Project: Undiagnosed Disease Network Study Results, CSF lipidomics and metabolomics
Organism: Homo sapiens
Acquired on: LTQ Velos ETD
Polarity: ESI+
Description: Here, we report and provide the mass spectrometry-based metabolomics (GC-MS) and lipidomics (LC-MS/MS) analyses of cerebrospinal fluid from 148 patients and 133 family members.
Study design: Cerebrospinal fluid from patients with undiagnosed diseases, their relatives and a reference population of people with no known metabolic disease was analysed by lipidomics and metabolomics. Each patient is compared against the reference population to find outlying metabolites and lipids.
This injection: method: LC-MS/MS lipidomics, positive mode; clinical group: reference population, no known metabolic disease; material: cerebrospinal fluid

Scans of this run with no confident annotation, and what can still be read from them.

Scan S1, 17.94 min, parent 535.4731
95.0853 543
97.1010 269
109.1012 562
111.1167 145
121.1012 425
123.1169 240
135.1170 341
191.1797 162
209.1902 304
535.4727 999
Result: Ion formula probably C34H63O4+.
Annotated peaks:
- 535.4727 C34H63O4+ (precursor)
- 209.1902 C14H25O+
- 191.1797 C14H23+
- 135.1170 C10H15+
- 123.1169 C9H15+
- 121.1012 C9H13+
- 111.1167 C8H15+
- 109.1012 C8H13+
- 97.1010 C7H13+
- 95.0853 C7H11+

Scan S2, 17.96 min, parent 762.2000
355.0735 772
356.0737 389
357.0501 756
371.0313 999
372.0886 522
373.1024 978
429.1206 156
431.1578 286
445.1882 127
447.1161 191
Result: Likely siloxane background ion. This scan alone may not settle the call. Estimated probability 0.93.

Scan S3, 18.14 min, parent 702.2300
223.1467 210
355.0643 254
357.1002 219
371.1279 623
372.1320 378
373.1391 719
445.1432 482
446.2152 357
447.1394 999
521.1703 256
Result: Likely siloxane background ion. This scan alone may not settle the call. Estimated probability 0.93.

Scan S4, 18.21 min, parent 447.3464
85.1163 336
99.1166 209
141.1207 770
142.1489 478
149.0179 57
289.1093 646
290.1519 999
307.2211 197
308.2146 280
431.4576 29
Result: Ion formula probably C28H47O4+. Much of the strong signal is not assigned to this ion.

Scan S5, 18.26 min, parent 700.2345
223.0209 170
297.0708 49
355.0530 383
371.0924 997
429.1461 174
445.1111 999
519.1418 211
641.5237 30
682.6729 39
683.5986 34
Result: Likely siloxane background ion. This scan alone may not settle the call. Estimated probability 0.93.

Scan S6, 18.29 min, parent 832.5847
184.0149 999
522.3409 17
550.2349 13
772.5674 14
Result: Ion formula probably C48H83NO8P+. Estimated probability 0.81.

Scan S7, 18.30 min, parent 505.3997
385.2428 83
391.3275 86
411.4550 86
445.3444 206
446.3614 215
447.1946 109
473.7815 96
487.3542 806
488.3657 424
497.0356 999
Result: Ion formula probably C30H53N2O4+. This scan alone may not settle the call.

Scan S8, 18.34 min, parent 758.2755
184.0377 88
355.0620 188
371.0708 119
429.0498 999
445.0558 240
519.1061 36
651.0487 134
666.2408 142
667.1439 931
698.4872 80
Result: Likely siloxane background ion. This scan alone may not settle the call. Estimated probability 0.93.

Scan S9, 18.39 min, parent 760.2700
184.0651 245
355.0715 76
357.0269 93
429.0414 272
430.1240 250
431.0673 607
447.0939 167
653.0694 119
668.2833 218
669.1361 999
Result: Likely siloxane background ion. This scan alone may not settle the call. Estimated probability 0.92.

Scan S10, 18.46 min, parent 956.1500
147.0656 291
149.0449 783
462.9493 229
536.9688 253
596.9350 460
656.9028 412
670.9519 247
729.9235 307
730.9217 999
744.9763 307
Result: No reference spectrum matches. No formula scored well. Fragments with one fitting formula: 149.0449 C5H9O5+, 147.0656 C6H11O4+.

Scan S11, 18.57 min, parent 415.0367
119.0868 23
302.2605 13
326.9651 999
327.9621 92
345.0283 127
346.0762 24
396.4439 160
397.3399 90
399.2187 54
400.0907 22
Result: Likely inorganic or metal-containing ion. This scan alone may not settle the call. Estimated probability 0.78.

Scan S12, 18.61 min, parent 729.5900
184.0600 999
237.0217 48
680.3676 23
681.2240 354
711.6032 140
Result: Ion formula probably C41H82N2O6P+.

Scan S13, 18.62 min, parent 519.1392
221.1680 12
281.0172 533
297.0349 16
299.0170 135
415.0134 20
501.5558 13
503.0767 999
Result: Likely siloxane background ion. This scan alone may not settle the call. Estimated probability 0.93.

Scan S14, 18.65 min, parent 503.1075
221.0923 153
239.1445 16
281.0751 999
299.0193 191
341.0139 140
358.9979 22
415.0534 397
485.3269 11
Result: Likely siloxane background ion. This scan alone may not settle the call. Estimated probability 0.93.

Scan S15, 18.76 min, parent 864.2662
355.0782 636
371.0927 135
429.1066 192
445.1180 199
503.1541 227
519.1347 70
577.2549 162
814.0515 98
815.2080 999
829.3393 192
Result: Likely siloxane background ion. This scan alone may not settle the call. Estimated probability 0.93.

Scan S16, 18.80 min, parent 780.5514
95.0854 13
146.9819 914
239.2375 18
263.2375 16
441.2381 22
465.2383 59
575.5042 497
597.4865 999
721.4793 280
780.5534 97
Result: Ion C42H80NNaO8P+, likely [M+Na]+ of C42H80NO8P; structure open. Class: Glycerophospholipids. Estimated probability 0.83.
Annotated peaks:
- 780.5534 C42H80NNaO8P+ (precursor)
- 721.4793 C39H71NaO8P+
- 575.5042 C37H67O4+
- 465.2383 C23H39NaO6P+
- 146.9819 C2H5NaO4P+

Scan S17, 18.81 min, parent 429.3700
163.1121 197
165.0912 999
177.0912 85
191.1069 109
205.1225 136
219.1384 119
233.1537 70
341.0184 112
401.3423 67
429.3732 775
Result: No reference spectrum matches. Ranked ion formulas (unconfirmed): C24H49N2O4+ 0.16; C27H50NaO2+ 0.12. Fragments with one fitting formula: 163.1121 C11H15O+.

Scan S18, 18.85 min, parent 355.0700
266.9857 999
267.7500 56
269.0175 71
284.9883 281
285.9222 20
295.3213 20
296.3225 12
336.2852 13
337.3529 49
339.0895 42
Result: Likely siloxane background ion. This scan alone may not settle the call. Estimated probability 0.93.

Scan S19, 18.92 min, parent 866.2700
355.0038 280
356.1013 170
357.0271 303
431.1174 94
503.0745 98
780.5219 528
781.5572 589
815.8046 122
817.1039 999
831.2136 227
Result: Likely siloxane background ion. This scan alone may not settle the call. Estimated probability 0.82.

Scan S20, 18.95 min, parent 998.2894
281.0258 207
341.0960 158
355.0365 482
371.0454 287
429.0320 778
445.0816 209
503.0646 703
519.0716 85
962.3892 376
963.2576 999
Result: Likely siloxane background ion. This scan alone may not settle the call. Estimated probability 0.93.

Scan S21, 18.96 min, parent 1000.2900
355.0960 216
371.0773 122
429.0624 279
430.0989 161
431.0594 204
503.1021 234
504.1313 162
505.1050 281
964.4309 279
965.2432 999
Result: Likely siloxane background ion. This scan alone may not settle the call. Estimated probability 0.93.

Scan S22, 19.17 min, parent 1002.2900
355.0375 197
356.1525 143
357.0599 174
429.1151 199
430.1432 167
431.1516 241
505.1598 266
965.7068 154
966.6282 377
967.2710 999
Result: Likely siloxane background ion. This scan alone may not settle the call. Estimated probability 0.89.

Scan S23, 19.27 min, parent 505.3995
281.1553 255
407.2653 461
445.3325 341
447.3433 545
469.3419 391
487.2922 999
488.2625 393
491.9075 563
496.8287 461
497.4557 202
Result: Ion formula probably C30H53N2O4+. This scan alone may not settle the call.

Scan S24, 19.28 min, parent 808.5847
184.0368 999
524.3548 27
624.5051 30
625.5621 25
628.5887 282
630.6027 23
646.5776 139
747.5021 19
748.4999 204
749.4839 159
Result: Tentatively the lipid PC 38:5 (C46H82NO8P, [M+H]+). This scan alone may not settle the call. Estimated probability 0.69.
Annotated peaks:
- 646.5776 C41H76NO4+
- 628.5887 C38H78NO5+
- 184.0368 C4H11NO5P+

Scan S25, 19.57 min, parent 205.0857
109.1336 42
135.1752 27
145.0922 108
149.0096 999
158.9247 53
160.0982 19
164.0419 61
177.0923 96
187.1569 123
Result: Ion formula probably C12H13O3+. This scan alone may not settle the call. Much of the strong signal is not assigned to this ion.

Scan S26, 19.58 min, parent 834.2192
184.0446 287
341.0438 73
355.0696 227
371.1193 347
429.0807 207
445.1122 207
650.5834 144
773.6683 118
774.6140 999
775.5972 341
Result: Likely siloxane background ion. This scan alone may not settle the call. Estimated probability 0.93.

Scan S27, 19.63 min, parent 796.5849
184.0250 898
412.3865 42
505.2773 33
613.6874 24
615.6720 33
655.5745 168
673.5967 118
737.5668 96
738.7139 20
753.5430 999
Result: Ion formula probably C45H83NO8P+.
Annotated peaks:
- 753.5430 C43H78O8P+
- 184.0250 C7H6NO5+

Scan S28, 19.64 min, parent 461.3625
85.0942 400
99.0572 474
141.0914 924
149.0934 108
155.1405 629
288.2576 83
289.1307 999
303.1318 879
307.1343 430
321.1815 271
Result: Ion formula probably C29H49O4+. Much of the strong signal is not assigned to this ion.

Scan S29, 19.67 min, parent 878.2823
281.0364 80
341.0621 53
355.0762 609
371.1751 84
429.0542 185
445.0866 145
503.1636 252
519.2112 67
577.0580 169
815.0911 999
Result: Likely siloxane background ion. This scan alone may not settle the call. Estimated probability 0.93.

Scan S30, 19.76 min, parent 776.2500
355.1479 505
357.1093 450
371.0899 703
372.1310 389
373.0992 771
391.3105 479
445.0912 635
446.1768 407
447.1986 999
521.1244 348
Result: Likely siloxane background ion. This scan alone may not settle the call. Estimated probability 0.93.
